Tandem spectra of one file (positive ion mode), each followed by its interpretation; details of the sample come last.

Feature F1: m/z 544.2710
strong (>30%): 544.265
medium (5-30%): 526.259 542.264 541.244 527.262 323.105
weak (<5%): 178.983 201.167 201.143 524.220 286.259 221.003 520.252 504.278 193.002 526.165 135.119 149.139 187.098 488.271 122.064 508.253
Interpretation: Precursor loses H2O to 526.259. Low-mass fragments fit 149.139 C5H17N4O+. Eluted at 286 s.

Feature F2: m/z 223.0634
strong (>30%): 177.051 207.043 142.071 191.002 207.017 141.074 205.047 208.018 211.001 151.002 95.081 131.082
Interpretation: Composition C8H15O5S+; not identified further. Possibly formed in the source. Some main peaks are unassigned, so the spectrum may be mixed. Eluted at 284 s.

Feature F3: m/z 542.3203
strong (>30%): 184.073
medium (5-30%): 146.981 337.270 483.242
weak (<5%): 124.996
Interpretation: Ion formula probably C26H50NNaO7P+. Likely class: Glycerophospholipids. Eluted at 342 s.
Fragment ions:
- 483.242 = C23H41NaO7P+ (loss of C3H9N)
- 146.981 = C2H5NaO4P+

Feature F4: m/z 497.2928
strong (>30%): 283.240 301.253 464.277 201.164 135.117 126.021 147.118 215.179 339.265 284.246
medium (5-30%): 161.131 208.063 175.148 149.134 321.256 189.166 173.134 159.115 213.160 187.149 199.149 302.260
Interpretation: Ion formula probably C27H45O6S+. Eluted at 296 s.
Fragment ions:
- 339.265 = C24H35O+
- 283.240 = C21H31+
- 215.179 = C16H23+
- 201.164 = C15H21+
- 199.149 = C12H23S+
- 189.166 = C11H25S+
- 175.148 = C13H19+
- 173.134 = C10H21S+
- 161.131 = C12H17+
- 159.115 = C12H15+
- 147.118 = C8H19S+
- 135.117 = C10H15+

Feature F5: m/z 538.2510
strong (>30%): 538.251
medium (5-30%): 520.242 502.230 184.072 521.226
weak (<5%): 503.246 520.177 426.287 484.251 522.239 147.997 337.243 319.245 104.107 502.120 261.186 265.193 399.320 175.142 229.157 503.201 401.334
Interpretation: Precursor loses NH3 to 521.226, H2O to 520.242, 2 H2O to 502.230. Low-mass fragments fit 104.107 C5H14NO+. Eluted at 290 s.

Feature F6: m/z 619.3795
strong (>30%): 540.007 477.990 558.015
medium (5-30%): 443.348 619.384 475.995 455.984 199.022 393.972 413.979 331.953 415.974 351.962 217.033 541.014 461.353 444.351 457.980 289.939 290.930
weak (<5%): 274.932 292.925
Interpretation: Ion formula probably C35H55O9+. A better scan would help confirm this. Some main peaks are unassigned, so the spectrum may be mixed. Eluted at 341 s.

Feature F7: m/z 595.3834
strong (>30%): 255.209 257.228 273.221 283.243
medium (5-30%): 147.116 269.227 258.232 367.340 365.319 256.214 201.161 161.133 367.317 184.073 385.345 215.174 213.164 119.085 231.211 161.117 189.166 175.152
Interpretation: Ion formula probably C33H55O9+. Eluted at 353 s.
Fragment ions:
- 385.345 = C27H45O+
- 367.317 = C23H43O3+
- 365.319 = C27H41+
- 283.243 = C21H31+
- 273.221 = C19H29O+
- 269.227 = C20H29+
- 255.209 = C19H27+
- 231.211 = C17H27+
- 213.164 = C16H21+
- 201.161 = C15H21+
- 161.133 = C12H17+
- 161.117 = C8H17O3+
- 147.116 = C11H15+
- 119.085 = C9H11+

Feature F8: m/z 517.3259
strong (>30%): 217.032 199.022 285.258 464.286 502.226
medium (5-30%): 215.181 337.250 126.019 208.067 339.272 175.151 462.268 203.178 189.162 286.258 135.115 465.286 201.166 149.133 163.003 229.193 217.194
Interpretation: Tentatively Taurochenodeoxycholic acid, CC(CCC(=O)NCCS(=O)(=O)O)C1CCC2C3C(O)CC4CC(O)CCC4(C)C3CCC12C or a related isomer (C26H45NO6S, [M+NH4]+). A better scan would help confirm this. Eluted at 286 s.
Fragment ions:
- 339.272 = C21H39OS+
- 229.193 = C17H25+
- 217.194 = C16H25+
- 217.032 = C12H9O2S+
- 215.181 = C13H27S+
- 203.178 = C15H23+
- 201.166 = C12H25S+
- 189.162 = C14H21+
- 175.151 = C10H23S+
- 135.115 = C10H15+

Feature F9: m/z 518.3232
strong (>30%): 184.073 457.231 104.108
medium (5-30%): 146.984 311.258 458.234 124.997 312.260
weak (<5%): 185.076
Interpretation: Probably LPC 18:3, C26H48NO7P, as [M+H]+. Eluted at 333 s.
Fragment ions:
- 311.258 = C19H35O3+
- 146.984 = C4H4O4P+

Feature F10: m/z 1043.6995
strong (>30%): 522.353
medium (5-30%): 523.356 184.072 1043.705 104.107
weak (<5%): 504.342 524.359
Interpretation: Composition C52H105N2O14P2+; not identified further. Some main peaks are unassigned, so the spectrum may be mixed. Eluted at 363 s.

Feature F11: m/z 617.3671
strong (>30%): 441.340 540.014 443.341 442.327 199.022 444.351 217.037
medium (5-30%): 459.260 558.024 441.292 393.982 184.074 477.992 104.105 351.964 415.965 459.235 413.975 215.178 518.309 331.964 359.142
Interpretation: Ion formula probably C33H54NaO9+. A better scan would help confirm this. Eluted at 353 s.

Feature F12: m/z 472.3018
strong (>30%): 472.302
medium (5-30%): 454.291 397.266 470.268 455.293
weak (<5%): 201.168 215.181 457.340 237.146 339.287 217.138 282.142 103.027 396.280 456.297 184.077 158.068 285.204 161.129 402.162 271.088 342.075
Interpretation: Tentatively glycodeoxycholic acid, CC(CCC(=O)NCC(=O)O)C1CCC2C3CCC4CC(O)CCC4(C)C3CC(O)C12C or a related isomer (C26H43NO5, [M+Na]+). Likely class: Steroids and steroid derivatives. Eluted at 304 s.
Ranked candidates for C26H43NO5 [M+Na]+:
- glycodeoxycholic acid, CC(CCC(=O)NCC(=O)O)C1CCC2C3CCC4CC(O)CCC4(C)C3CC(O)C12C 0.28
- Glycohyodeoxycholic acid, CC(CCC(=O)NCC(=O)O)C1CCC2C3CC(O)C4CC(O)CCC4(C)C3CCC12C 0.04
- other 0.68
Fragment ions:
- 472.302 = C26H43NNaO5+ (precursor)
- 454.291 = C26H41NNaO4+ (loss of H2O)
- 397.266 = C24H38NaO3+ (loss of C2H5NO2)

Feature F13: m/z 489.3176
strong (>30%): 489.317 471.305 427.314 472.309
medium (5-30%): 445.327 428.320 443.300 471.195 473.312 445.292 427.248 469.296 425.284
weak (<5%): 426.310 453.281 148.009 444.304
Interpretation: Ion C27H46NaO6+, likely [M+Na]+ of C27H46O6; structure open. Likely class: Steroids and steroid derivatives. Eluted at 314 s.
Ranked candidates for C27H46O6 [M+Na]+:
- CC(CCC(O)C(C)C(=O)O)C1CCC2C3C(O)CC4CC(O)CCC4(C)C3CC(O)C12C 0.07
- CC(CCCC(C)(O)C(=O)O)C1CCC2C3C(O)CC4CC(O)CCC4(C)C3CC(O)C12C 0.05
- other 0.88
Fragment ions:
- 489.317 = C27H46NaO6+ (precursor)
- 471.305 = C27H44NaO5+ (loss of H2O)
- 445.327 = C26H46NaO4+ (loss of CO2)
- 427.314 = C26H44NaO3+ (loss of CH2O3)

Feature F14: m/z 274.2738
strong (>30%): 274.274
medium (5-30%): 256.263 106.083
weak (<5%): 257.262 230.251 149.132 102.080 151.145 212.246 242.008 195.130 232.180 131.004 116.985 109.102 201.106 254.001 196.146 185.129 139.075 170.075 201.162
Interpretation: Ion formula probably C16H36NO2+. Eluted at 287 s.

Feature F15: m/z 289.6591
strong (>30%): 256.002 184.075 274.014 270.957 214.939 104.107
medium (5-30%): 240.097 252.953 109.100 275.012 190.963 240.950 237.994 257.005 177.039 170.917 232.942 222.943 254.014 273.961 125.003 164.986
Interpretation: Not annotated. Eluted at 363 s.

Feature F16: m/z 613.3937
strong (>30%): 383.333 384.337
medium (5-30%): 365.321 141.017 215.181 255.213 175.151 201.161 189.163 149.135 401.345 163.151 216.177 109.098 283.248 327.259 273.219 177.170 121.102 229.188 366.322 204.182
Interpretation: Composition C33H57O10+; not identified further. A better scan would help confirm this. Eluted at 305 s.

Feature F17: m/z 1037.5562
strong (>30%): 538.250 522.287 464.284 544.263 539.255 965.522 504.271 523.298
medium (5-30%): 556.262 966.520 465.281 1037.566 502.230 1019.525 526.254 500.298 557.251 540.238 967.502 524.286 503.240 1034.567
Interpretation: Ion formula probably C52H90KN2O12S2+. This ion alone may not settle the call. Some main peaks are unassigned, so the spectrum may be mixed. Eluted at 289 s.

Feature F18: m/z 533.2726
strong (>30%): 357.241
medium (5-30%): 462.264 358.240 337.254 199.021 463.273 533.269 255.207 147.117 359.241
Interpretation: Ion C27H42NaO9+, likely [M+Na]+ of C27H42O9; structure open. Likely class: Steroids and steroid derivatives. A better scan would help confirm this. Eluted at 267 s.
Ranked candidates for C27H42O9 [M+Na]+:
- 17alpha-hydroxypregnanolone glucuronide, CC(=O)C1(O)CCC2C3CCC4CC(OC5OC(C(=O)O)C(O)C(O)C5O)CCC4(C)C3CCC21C 0.06
- CC12CCC(O)CC1CCC1C2CCC2(C)C(C(=O)COC3OC(C(=O)O)C(O)C(O)C3O)CCC12 0.04
- other 0.90
Fragment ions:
- 533.269 = C27H42NaO9+ (precursor)
- 337.254 = C17H37O6+
- 147.117 = C11H15+

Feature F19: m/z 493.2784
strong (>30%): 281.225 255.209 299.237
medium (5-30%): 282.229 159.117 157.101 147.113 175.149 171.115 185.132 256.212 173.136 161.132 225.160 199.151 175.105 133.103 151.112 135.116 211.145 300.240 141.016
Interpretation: Ion C27H41O8+, likely [M+H]+ of C27H40O8; structure open. Eluted at 268 s.
Fragment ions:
- 299.237 = C21H31O+
- 281.225 = C21H29+
- 255.209 = C19H27+
- 225.160 = C17H21+
- 211.145 = C16H19+
- 185.132 = C14H17+
- 171.115 = C13H15+
- 161.132 = C12H17+
- 159.117 = C12H15+
- 157.101 = C12H13+
- 151.112 = C10H15O+
- 141.016 = C6H5O4+
- 135.116 = C10H15+

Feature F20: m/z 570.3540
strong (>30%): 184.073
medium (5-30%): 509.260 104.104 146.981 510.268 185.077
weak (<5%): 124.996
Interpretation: Probably LPC 22:5, C30H52NO7P, as [M+H]+. Eluted at 358 s.
Fragment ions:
- 184.073 = C5H15NO4P+

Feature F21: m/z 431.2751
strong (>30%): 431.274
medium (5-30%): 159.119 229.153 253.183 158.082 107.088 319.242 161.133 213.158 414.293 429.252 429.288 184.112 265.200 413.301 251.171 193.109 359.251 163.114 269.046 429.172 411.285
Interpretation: Ion formula probably C24H40NaO5+. A better scan would help confirm this. Eluted at 300 s.

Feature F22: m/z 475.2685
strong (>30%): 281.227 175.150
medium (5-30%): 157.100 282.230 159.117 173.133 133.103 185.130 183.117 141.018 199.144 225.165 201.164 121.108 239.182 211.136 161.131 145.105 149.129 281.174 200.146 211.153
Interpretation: Ion formula probably C27H39O7+. Eluted at 268 s.
Fragment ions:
- 281.227 = C21H29+
- 281.174 = C16H25O4+
- 201.164 = C15H21+
- 185.130 = C14H17+
- 183.117 = C14H15+
- 161.131 = C12H17+
- 159.117 = C12H15+
- 157.100 = C12H13+
- 141.018 = C6H5O4+

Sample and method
Source given for the study: animalia
MS platform: maXis
Preparation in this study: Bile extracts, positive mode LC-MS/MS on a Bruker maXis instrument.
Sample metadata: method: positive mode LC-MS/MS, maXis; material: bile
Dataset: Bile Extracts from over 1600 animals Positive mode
